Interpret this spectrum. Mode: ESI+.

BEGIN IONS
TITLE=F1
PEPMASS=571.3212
148.072 384 C4H10N3O3+
277.166 106
299.137 350 C17H19N2O3+
299.171 588
300.144 89 C18H19N3Na+
300.182 801 C18H24N2O2+•
301.187 223
315.168 105
321.155 812
322.161 999
323.171 392
324.171 127
354.158 82
402.254 198
424.255 92 C23H35N3NaO3+
425.266 219 C26H34N4Na+
446.183 83
446.242 489
447.247 589
448.254 709 C25H35N3NaO3+
449.254 250
464.219 153
466.233 836 C29H33NNaO3+
467.235 232
468.242 97
549.348 195
550.341 145
571.324 657 precursor
END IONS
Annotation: Ion C32H44N4NaO4+, likely [M+Na]+ of C32H44N4O4; structure open. Class: Tetrapyrroles and derivatives. This ion alone may not settle the call. Confidence 0.83. RT = 3.0 min

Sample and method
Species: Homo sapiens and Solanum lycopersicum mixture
Instrument: maXis
Sample metadata: material: mixture of human serum (NIST SRM 1950), human fecal extracts and tomato seedling extract; extract: 70/30 methanol/water, SPE Oasis HLB; serum percent: 50
Data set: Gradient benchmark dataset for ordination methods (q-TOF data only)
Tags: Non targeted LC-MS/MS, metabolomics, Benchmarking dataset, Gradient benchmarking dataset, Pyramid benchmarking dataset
